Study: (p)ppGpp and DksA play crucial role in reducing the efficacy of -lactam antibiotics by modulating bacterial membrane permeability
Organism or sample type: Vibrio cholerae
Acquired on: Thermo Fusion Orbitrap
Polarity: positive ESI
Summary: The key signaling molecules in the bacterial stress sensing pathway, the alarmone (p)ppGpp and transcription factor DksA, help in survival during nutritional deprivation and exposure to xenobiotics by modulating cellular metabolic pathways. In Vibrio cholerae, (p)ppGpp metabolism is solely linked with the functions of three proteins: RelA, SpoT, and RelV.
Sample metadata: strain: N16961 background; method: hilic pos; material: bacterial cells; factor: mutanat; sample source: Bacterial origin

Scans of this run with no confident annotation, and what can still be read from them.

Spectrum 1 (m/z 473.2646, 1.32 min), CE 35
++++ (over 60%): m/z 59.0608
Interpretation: Tentative composition C26H37N2O6+.
Assigned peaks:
  59.0608 C2H7N2+

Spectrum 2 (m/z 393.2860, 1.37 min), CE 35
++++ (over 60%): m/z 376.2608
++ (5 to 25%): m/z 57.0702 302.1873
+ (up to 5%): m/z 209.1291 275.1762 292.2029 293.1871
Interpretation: [M+NH4]+ of C21H33N3O3; a weak lead is CC(C)(C)C(=O)Nc1cc(NC(=O)C(C)(C)C)cc(NC(=O)C(C)(C)C)c1 or something close to it. Class: Benzene and substituted derivatives.
Assigned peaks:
  57.0702 C4H9+
  209.1291 C11H17N2O2+
  292.2029 C16H26N3O2+
  293.1871 C16H25N2O3+
  376.2608 C21H34N3O3+ loss of NH3
Ranked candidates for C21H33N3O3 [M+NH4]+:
  CC(C)(C)C(=O)Nc1cc(NC(=O)C(C)(C)C)cc(NC(=O)C(C)(C)C)c1, p=0.36
  something else, p=0.64

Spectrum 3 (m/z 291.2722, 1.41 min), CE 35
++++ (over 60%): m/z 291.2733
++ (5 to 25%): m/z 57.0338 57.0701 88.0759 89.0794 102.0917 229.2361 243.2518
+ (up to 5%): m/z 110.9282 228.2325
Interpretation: Tentative composition C16H36NO3+. What was isolated is the M+1 isotope of that ion.

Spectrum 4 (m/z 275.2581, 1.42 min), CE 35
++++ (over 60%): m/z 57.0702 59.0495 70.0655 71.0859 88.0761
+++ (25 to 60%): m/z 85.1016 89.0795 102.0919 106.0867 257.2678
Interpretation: Formula: undetermined. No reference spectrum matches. The spectrum may be mixed.

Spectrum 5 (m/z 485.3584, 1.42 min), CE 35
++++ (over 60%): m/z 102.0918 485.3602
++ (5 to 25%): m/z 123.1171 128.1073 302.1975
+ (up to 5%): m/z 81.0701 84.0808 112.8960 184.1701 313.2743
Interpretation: [M+H]+ of C26H48N2O6, probably CC1(C)CC(OC(=O)CCC(=O)OC2CC(C)(C)N(CCO)C(C)(C)C2)CC(C)(C)N1CCO.
Assigned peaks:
  84.0808 C5H10N+ tetrahydropyridinium (piperidine type)
  102.0918 C5H12NO+
  123.1171 C9H15+
  128.1073 C7H14NO+
  184.1701 C11H22NO+ (piece *C1CC(C)(C)N(CCO)C(C)(C)C1)
  302.1975 C15H28NO5+ (piece *OC(=O)CCC(=O)OC1CC(C)(C)N(CCO)C(C)(C)C1)
  313.2743 C19H37O3+
  485.3602 C26H49N2O6+ (precursor)
Ranked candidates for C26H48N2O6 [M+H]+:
  CC1(C)CC(OC(=O)CCC(=O)OC2CC(C)(C)N(CCO)C(C)(C)C2)CC(C)(C)N1CCO, p=0.72
  CCON1C(C)(C)CC(OC(=O)CCC(=O)OC2CC(C)(C)N(OCC)C(C)(C)C2)CC1(C)C, p=0.04
  something else, p=0.24

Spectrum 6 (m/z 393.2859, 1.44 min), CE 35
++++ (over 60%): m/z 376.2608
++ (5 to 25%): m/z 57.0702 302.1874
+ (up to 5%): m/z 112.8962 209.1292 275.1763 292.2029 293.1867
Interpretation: [M+NH4]+ of C21H33N3O3; a weak lead is CC(C)(C)C(=O)Nc1cc(NC(=O)C(C)(C)C)cc(NC(=O)C(C)(C)C)c1 or something close to it.
Assigned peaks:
  57.0702 C4H9+
  209.1292 C11H17N2O2+
  376.2608 C21H34N3O3+ loss of NH3
Ranked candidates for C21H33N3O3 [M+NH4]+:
  CC(C)(C)C(=O)Nc1cc(NC(=O)C(C)(C)C)cc(NC(=O)C(C)(C)C)c1, p=0.36
  something else, p=0.64

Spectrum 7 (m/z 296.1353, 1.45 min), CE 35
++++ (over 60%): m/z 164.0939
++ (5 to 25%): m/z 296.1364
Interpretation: Likely formula C12H17N5O4 ([M+H]+, ion C12H18N5O4+). This scan alone may not settle the call.
Assigned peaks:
  164.0939 C7H10N5+
  296.1364 C12H18N5O4+ (precursor)
Ranked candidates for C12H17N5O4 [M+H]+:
  N6,N6-Dimethyladenosine, CN(C)c1ncnc2c1ncn2C1OC(CO)C(O)C1O, p=0.35
  n6-ethyladenosine, CCNc1ncnc2c1ncn2C1OC(CO)C(O)C1O, p=0.04
  something else, p=0.61

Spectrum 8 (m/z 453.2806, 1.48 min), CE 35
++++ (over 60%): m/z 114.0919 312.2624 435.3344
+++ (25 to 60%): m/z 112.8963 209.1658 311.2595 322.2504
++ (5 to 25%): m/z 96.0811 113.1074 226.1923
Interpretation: Tentative composition C21H43NO7P+. What was isolated is the M+1 isotope of that ion. The spectrum may be mixed.

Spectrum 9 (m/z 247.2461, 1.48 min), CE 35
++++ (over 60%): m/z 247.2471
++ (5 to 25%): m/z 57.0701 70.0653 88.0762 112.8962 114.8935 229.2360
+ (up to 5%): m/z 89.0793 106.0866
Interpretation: Composition C14H32NO2+; not identified further. What was isolated is the M+1 isotope of that ion.

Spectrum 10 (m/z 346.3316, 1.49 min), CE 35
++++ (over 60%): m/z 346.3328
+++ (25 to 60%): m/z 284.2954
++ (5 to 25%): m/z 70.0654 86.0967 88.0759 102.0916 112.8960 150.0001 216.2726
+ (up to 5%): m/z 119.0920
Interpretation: Tentative composition C20H44NO3+. This scan alone may not settle the call.
Assigned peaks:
  70.0654 C4H8N+
  86.0967 C5H12N+
  88.0759 C4H10NO+
  102.0916 C5H12NO+
  284.2954 C18H38NO+ loss of C2H6O2
  346.3328 C20H44NO3+ (precursor)

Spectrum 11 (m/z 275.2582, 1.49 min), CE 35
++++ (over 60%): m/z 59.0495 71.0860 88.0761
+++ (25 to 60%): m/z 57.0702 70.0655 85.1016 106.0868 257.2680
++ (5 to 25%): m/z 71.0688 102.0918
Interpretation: Formula: undetermined. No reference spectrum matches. The spectrum may be mixed.

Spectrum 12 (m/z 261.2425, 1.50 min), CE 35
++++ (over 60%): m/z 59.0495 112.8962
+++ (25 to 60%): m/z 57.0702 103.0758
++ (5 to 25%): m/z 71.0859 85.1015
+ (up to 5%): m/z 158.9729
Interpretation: Likely formula C15H32O3 ([M+H]+, ion C15H33O3+).
Assigned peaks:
  57.0702 C4H9+
  59.0495 C3H7O+
  71.0859 C5H11+
  85.1015 C6H13+
  103.0758 C5H11O2+
Ranked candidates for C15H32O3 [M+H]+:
  1-[2-(2-methoxyethoxy)ethoxy]decane, CCCCCCCCCCOCCOCCOC, p=0.45
  something else, p=0.55

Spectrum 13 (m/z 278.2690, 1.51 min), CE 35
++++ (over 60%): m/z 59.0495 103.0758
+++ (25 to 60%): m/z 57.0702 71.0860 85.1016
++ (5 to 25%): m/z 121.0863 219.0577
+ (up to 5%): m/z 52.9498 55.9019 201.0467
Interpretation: [M+NH4]+ of C15H32O3; a weak lead is 1-[2-(2-methoxyethoxy)ethoxy]decane, CCCCCCCCCCOCCOCCOC or something close to it.
Assigned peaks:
  57.0702 C4H9+
  59.0495 C3H7O+
  71.0860 C5H11+
  85.1016 C6H13+
  103.0758 C5H11O2+
  121.0863 C5H13O3+
Ranked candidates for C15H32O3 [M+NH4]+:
  1-[2-(2-methoxyethoxy)ethoxy]decane, CCCCCCCCCCOCCOCCOC, p=0.52
  2-(1-decoxypropan-2-yloxy)ethanol, CCCCCCCCCCOCC(C)OCCO, p=0.04
  something else, p=0.44

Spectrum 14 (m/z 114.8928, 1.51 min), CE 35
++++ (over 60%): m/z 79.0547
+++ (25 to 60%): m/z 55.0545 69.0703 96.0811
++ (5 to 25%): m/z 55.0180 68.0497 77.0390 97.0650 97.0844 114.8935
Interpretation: Formula: undetermined. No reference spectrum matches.

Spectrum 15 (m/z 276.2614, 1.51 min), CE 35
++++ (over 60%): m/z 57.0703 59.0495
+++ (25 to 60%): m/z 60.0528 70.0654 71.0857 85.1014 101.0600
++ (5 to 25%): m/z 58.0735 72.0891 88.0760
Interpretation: Formula: undetermined. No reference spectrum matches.

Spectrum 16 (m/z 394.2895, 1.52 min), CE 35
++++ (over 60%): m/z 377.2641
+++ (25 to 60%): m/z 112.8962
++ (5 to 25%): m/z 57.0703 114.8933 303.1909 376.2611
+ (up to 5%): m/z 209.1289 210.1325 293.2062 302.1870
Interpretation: Tentative composition C21H37N4O3+. What was isolated is the M+1 isotope of that ion.

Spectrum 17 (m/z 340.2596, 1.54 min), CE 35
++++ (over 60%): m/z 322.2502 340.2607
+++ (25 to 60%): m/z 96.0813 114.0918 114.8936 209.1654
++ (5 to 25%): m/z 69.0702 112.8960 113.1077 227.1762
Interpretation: [M+H]+ of C18H33N3O3, probably O=C1CCCCCNC(=O)CCCCCNC(=O)CCCCCN1.
Assigned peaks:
  69.0702 C5H9+
  96.0813 C6H10N+
  113.1077 C6H13N2+
  114.0918 C6H12NO+
  209.1654 C12H21N2O+
  227.1762 C12H23N2O2+
  322.2502 C18H32N3O2+ loss of H2O
  340.2607 C18H34N3O3+ (precursor)
Ranked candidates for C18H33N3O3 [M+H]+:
  O=C1CCCCCNC(=O)CCCCCNC(=O)CCCCCN1, p=0.73
  something else, p=0.27

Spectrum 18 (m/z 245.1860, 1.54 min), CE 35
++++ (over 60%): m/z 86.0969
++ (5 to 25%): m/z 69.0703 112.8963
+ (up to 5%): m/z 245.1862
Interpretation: Likely formula C12H24N2O3 ([M+H]+, ion C12H25N2O3+).
Assigned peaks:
  69.0703 C5H9+
  86.0969 C5H12N+
  245.1862 C12H25N2O3+ (precursor)
Ranked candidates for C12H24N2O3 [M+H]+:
  Leucylleucine, CC(C)CC(N)C(=O)NC(CC(C)C)C(=O)O, p=0.30
  H-Ile-Leu-OH, CCC(C)C(N)C(=O)NC(CC(C)C)C(=O)O, p=0.07
  H-Leu-Ile-OH, CCC(C)C(NC(=O)C(N)CC(C)C)C(=O)O, p=0.06
  something else, p=0.57

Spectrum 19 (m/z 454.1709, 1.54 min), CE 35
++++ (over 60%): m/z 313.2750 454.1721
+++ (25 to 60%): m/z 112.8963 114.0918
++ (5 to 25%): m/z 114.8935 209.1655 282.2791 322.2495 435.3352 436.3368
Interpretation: Formula: undetermined. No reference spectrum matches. The spectrum may be mixed.

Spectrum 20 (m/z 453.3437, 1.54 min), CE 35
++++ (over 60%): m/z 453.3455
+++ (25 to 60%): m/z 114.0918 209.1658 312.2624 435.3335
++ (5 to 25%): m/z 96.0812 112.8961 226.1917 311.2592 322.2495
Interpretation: Tentative composition C24H45N4O4+. The spectrum may be mixed.
Assigned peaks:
  96.0812 C6H10N+
  114.0918 C6H12NO+
  209.1658 C12H21N2O+
  226.1917 C12H24N3O+
  311.2592 C19H35O3+
  322.2495 C18H32N3O2+
  435.3335 C24H43N4O3+ loss of H2O
  453.3455 C24H45N4O4+ (precursor)

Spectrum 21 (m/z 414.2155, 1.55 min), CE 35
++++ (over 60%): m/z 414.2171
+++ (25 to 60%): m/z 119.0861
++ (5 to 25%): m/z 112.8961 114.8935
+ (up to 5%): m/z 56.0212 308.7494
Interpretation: Composition C21H33KN3O3+; not identified further. Another ion of the same compound would help confirm this.

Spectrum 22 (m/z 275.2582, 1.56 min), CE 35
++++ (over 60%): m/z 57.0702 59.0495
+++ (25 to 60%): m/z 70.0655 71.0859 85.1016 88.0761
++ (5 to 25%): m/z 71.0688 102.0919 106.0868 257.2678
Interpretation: Formula: undetermined. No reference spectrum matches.

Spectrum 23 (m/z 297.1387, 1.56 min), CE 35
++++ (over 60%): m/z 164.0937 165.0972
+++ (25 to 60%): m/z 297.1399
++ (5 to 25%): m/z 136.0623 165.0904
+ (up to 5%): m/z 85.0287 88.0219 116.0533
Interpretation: Likely formula C12H17N5O4 ([M+H]+, ion C12H18N5O4+). What was isolated is the M+1 isotope of that ion.

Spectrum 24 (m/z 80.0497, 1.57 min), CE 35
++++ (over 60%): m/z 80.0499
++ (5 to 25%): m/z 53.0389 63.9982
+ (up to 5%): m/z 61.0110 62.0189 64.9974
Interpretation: Tentative composition C5H6N+.

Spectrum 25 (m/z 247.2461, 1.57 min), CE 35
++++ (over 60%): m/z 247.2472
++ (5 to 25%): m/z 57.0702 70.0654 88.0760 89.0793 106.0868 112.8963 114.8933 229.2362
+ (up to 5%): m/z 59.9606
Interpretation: Composition C14H32NO2+; not identified further. What was isolated is the M+1 isotope of that ion.

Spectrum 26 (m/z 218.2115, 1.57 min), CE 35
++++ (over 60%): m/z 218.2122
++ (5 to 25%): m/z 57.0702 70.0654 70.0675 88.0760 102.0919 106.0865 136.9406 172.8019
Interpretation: Tentatively 2-[2-hydroxyethyl(octyl)amino]ethanol, CCCCCCCCN(CCO)CCO (C12H27NO2, [M+H]+).
Assigned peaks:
  57.0702 C4H9+
  70.0654 C4H8N+
  88.0760 C4H10NO+
  102.0919 C5H12NO+
  106.0865 C4H12NO2+
  218.2122 C12H28NO2+ (precursor)
Ranked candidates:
  2-[2-hydroxyethyl(octyl)amino]ethanol, CCCCCCCCN(CCO)CCO as [M+H]+, p=0.56
  Dodecanoic acid, CCCCCCCCCCCC(=O)O as [M+NH4]+, p=0.07
  something else, p=0.37

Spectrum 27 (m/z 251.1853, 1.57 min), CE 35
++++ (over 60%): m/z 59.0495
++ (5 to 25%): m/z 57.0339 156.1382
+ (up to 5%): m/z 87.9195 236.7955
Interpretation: Tentatively Tetrapropylene glycol, CC(O)COC(C)COC(C)COC(C)CO (C12H26O5, [M+H]+). Class: Organooxygen compounds.
Assigned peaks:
  57.0339 C3H5O+
  59.0495 C3H7O+
Ranked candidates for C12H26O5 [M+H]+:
  Tetrapropylene glycol, CC(O)COC(C)COC(C)COC(C)CO, p=0.70
  CC(O)COC(C)COCC(C)OCC(C)O, p=0.07
  CCC(O)OC(C)COCC(C)OC(O)CC, p=0.03
  something else, p=0.20

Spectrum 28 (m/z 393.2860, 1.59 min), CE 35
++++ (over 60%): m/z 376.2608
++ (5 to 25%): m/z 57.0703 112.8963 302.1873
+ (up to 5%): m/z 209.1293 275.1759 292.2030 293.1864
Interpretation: [M+NH4]+ of C21H33N3O3; a weak lead is CC(C)(C)C(=O)Nc1cc(NC(=O)C(C)(C)C)cc(NC(=O)C(C)(C)C)c1 or something close to it.
Assigned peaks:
  57.0703 C4H9+
  376.2608 C21H34N3O3+ loss of NH3
Ranked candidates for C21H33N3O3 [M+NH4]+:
  CC(C)(C)C(=O)Nc1cc(NC(=O)C(C)(C)C)cc(NC(=O)C(C)(C)C)c1, p=0.36
  something else, p=0.64

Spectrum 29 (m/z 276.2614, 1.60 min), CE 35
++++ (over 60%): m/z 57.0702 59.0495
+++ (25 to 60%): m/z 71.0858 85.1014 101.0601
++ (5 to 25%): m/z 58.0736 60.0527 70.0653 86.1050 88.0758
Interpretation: Formula: undetermined. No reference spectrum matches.

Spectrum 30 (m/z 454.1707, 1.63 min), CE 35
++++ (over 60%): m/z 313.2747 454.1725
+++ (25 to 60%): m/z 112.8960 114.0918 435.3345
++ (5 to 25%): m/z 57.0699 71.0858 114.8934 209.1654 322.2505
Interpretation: Formula: undetermined. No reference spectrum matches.
